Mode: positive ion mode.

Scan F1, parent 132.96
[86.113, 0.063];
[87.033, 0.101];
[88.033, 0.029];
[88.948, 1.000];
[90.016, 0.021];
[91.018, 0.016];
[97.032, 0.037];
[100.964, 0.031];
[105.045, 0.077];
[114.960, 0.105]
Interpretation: Likely inorganic or metal-containing ion. This scan alone may not settle the call. Confidence 0.78. Retention time: 6.5 min.

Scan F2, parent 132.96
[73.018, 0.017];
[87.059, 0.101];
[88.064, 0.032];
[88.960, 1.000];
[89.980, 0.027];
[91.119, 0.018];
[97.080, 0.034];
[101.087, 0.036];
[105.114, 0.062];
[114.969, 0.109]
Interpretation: Likely inorganic or metal-containing ion. This scan alone may not settle the call. Confidence 0.78. Retention time: 6.5 min.

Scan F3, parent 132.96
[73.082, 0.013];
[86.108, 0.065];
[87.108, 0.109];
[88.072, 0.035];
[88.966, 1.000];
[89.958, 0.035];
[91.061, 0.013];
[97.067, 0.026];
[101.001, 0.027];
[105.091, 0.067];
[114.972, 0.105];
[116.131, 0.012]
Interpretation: Likely inorganic or metal-containing ion. Confidence 0.80. Retention time: 6.5 min.

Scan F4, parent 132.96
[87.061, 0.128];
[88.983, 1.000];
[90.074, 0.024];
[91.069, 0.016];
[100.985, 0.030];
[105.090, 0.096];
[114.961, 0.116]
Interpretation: Likely inorganic or metal-containing ion. This scan alone may not settle the call. Confidence 0.78. Retention time: 6.7 min.

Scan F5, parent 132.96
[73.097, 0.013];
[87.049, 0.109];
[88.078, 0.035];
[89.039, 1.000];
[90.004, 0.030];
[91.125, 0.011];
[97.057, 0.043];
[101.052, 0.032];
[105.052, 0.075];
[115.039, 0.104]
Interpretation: Likely inorganic or metal-containing ion. This scan alone may not settle the call. Confidence 0.78. Retention time: 6.7 min.

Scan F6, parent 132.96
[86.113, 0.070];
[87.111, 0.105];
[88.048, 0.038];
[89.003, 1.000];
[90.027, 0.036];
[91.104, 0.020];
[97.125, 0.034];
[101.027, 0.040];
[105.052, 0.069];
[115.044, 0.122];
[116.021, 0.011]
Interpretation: Likely inorganic or metal-containing ion. This scan alone may not settle the call. Confidence 0.78. Retention time: 6.8 min.

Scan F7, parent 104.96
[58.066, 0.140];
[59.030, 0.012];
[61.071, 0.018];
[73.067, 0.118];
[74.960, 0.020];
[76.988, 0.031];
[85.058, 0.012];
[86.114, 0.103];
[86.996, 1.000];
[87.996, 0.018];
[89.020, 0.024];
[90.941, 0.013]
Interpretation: Likely inorganic or metal-containing ion. This scan alone may not settle the call. Confidence 0.78. Retention time: 6.8 min.

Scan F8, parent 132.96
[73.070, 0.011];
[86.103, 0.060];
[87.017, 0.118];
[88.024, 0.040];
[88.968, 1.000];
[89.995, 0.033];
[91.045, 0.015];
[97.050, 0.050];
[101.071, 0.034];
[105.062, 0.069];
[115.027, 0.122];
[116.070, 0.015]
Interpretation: Likely inorganic or metal-containing ion. This scan alone may not settle the call. Confidence 0.78. Retention time: 6.8 min.

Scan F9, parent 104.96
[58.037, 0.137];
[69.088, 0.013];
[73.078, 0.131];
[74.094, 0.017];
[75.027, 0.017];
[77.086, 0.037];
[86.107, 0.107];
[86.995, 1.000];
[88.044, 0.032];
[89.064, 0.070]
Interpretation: Likely inorganic or metal-containing ion. This scan alone may not settle the call. Confidence 0.78. Retention time: 6.8 min.

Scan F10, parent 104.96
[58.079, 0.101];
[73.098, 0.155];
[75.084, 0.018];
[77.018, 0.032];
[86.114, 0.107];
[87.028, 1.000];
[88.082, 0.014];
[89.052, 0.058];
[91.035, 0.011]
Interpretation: Likely inorganic or metal-containing ion. This scan alone may not settle the call. Confidence 0.78. Retention time: 6.8 min.

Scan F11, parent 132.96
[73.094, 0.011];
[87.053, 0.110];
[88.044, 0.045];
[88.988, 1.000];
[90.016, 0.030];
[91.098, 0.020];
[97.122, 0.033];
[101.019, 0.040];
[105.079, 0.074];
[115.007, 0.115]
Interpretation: Likely inorganic or metal-containing ion. This scan alone may not settle the call. Confidence 0.78. Retention time: 6.8 min.

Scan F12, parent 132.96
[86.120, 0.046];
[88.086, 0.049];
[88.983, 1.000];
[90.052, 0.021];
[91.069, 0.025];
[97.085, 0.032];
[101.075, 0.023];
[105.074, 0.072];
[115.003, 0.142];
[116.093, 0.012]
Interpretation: Likely inorganic or metal-containing ion. Confidence 0.80. Retention time: 6.9 min.

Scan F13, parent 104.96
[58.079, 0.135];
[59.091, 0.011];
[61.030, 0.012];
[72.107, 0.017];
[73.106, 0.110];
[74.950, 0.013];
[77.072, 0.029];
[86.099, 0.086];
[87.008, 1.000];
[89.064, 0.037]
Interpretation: Likely inorganic or metal-containing ion. This scan alone may not settle the call. Confidence 0.78. Retention time: 6.9 min.

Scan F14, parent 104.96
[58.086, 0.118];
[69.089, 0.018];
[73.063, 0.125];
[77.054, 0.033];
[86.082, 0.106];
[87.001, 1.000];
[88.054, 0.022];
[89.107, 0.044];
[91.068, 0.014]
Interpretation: Likely inorganic or metal-containing ion. This scan alone may not settle the call. Confidence 0.78. Retention time: 6.9 min.

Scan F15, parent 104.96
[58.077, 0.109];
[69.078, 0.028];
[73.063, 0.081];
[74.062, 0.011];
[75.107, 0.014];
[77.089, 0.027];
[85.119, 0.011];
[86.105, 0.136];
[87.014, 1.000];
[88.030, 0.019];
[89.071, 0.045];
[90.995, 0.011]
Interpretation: Likely inorganic or metal-containing ion. This scan alone may not settle the call. Confidence 0.78. Retention time: 6.9 min.

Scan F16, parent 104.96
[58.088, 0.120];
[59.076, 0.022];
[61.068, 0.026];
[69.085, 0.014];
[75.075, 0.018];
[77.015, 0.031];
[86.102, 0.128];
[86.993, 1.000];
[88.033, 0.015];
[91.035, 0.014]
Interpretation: Likely inorganic or metal-containing ion. This scan alone may not settle the call. Confidence 0.78. Retention time: 6.9 min.

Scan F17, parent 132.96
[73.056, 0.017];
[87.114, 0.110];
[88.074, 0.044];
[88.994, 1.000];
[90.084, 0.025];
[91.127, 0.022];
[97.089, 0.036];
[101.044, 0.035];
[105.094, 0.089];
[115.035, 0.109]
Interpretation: Likely inorganic or metal-containing ion. This scan alone may not settle the call. Confidence 0.78. Retention time: 6.9 min.

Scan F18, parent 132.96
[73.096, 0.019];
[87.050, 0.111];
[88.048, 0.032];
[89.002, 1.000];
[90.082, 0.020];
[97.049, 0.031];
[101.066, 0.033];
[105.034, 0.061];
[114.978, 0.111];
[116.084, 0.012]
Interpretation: Likely inorganic or metal-containing ion. This scan alone may not settle the call. Confidence 0.78. Retention time: 7.0 min.

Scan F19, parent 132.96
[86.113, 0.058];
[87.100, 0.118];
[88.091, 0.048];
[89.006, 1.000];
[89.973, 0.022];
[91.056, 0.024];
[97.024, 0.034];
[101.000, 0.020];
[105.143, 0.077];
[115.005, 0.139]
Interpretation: Likely inorganic or metal-containing ion. This scan alone may not settle the call. Confidence 0.78. Retention time: 7.0 min.

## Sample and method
Mass spectrometer: LTQ Orbitrap Velos (Thermo Scientific)
Study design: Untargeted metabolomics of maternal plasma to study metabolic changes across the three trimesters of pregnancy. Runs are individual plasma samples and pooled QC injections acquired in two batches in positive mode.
This injection: run type: pooled QC
Dataset: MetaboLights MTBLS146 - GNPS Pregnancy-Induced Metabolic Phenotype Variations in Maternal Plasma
